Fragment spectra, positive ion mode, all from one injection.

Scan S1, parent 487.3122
- 10-100%: 70.065 [C4H8N+],84.044 [C4H6NO+],84.081 [C5H10N+],86.096 [C5H12N+],87.100,132.101 [C6H14NO2+],133.106,197.130,198.132
ID: Best ion formula, uncertain: C23H43N4O7+. The spectrum may be mixed. Observed at 118 s. Collision energy 50.

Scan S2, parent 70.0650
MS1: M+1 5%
- 10-100%: 70.065 [precursor]
- 0-10%: 41.038 [C3H5+ (CH3N lost)],43.054 [C3H7+ (HCN lost)],68.049
ID: Ion formula C4H8N+; adduct and structure open. Possibly formed in the source. Observed at 119 s. Collision energy 50.

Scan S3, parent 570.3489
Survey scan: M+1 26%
- 10-100%: 70.065 [C4H8N+],72.081 [C4H10N+],86.096 [C5H12N+],110.071 [C5H8N3+],172.106
ID: Best ion formula, uncertain: C27H48N5O8+. Observed at 119 s. Collision energy 50.

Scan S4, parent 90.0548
- 10-100%: 44.049 [C2H6N+ (CH2O2 lost)]
- 0-10%: 53.425,61.160,64.313,75.503,90.055 [precursor]
ID: Ion C3H8NO2+, likely [M+H]+ of C3H7NO2; structure open. This scan alone may not settle the call. Observed at 120 s. Collision energy 50.
Ranked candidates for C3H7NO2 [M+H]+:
  Alanine, CC(N)C(=O)O 31%
  Sarcosine, CNCC(=O)O 4%
  beta-Alanine, NCCC(=O)O 3%
  other 62%

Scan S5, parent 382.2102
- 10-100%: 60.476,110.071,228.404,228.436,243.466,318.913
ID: Ion formula C17H33KN3O4+; adduct and structure open. This ion alone may not settle the call. Much of the strong signal is not assigned to this ion. Observed at 121 s. Collision energy 50.

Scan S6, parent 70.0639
- 10-100%: 70.065 [precursor]
- 0-10%: 41.038 [C3H5+ (CH3N lost)],43.054 [C3H7+ (HCN lost)],68.049
ID: Best ion formula, uncertain: C4H8N+. Observed at 121 s. Collision energy 50.

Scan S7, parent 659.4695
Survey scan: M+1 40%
- 10-100%: 70.066 [C4H8N+],72.081 [C4H10N+],86.096 [C5H12N+],171.149 [C9H19N2O+],199.180 [C11H23N2O+]
- 0-10%: 199.143,227.176 [C12H23N2O2+],324.400,339.052
ID: Best ion formula, uncertain: C32H63N6O8+. Observed at 122 s. Collision energy 50.
Ranked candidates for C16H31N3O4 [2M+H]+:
  Val-Leu-Val, CC(C)CC(NC(=O)C(N)C(C)C)C(=O)NC(C(=O)O)C(C)C 18%
  Val-Val-Ile, CCC(C)C(NC(=O)C(NC(=O)C(N)C(C)C)C(C)C)C(=O)O 8%
  Val-Ile-Val, CCC(C)C(NC(=O)C(N)C(C)C)C(=O)NC(C(=O)O)C(C)C 5%
  Val-Val-Leu, CC(C)CC(NC(=O)C(NC(=O)C(N)C(C)C)C(C)C)C(=O)O 4%
  other 65%

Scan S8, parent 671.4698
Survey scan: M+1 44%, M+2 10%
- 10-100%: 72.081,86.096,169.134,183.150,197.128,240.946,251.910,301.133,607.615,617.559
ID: Low-mass fragments fit 169.134 C9H17N2O+, 86.096 C5H12N+, 72.081 C4H10N+. Candidate ion formulas, none certain: C33H63N6O8+ 0.21. Observed at 122 s. Collision energy 50.

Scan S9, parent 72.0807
- 10-100%: 55.054 [C4H7+ (NH3 lost)],57.057,72.081 [precursor]
ID: Ion formula C4H10N+; adduct and structure open. Observed at 122 s. Collision energy 50.

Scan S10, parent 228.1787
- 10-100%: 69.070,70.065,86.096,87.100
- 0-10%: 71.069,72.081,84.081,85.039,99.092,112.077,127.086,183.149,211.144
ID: Ion formula C12H23N2O2+; adduct and structure open. Class: Carboxylic acids and derivatives. What was isolated is the M+1 isotope of that ion. Observed at 123 s. Collision energy 50.

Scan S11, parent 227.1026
- 10-100%: 69.070 [C5H9+],86.096 [C5H12N+]
- 0-10%: 70.065 [C4H8N+]
ID: Ion C10H15N2O4+, likely [M+H]+ of C10H14N2O4; structure open. Class: Carboxylic acids and derivatives. The spectrum may be mixed. Observed at 123 s. Collision energy 50.
Ranked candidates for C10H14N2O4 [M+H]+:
  Cyclo(Pro-Glu), O=C(O)CCC1NC(=O)C2CCCN2C1=O 24%
  Pelopurin B, O=C1N2CCCC2(O)C(=O)N2CCCC12O 3%
  other 73%

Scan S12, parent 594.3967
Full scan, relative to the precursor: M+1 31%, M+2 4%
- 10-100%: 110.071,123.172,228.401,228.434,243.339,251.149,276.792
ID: Best ion formula, uncertain: C29H52N7O6+. This scan alone may not settle the call. Much of the strong signal is not assigned to this ion. Observed at 123 s. Collision energy 50.

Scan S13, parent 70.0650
- 10-100%: 70.065 [precursor]
- 0-10%: 43.054 [C3H7+ (HCN lost)],68.049
ID: Ion formula C4H8N+; adduct and structure open. Observed at 124 s. Collision energy 50.

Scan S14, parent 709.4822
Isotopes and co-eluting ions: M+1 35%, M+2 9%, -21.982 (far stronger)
- 10-100%: 267.168 [C12H24N2NaO3+],366.236 [C17H33N3NaO4+]
- 0-10%: 86.097,94.007,134.047,140.069,154.084,164.069,233.065,253.153,366.178,366.293,532.681,691.211
ID: Best ion formula, uncertain: C34H66N6NaO8+. Observed at 124 s. Collision energy 50.

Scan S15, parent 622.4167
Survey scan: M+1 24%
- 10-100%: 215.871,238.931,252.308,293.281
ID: Best ion formula, uncertain: C32H56N5O7+. This scan alone may not settle the call. Much of the strong signal is not assigned to this ion. Observed at 124 s. Collision energy 50.

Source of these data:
Acquired on: Thermo Orbitrap Exploris 240
Run type: pooled QC
Sample metadata: material: Bacterial cells
Project: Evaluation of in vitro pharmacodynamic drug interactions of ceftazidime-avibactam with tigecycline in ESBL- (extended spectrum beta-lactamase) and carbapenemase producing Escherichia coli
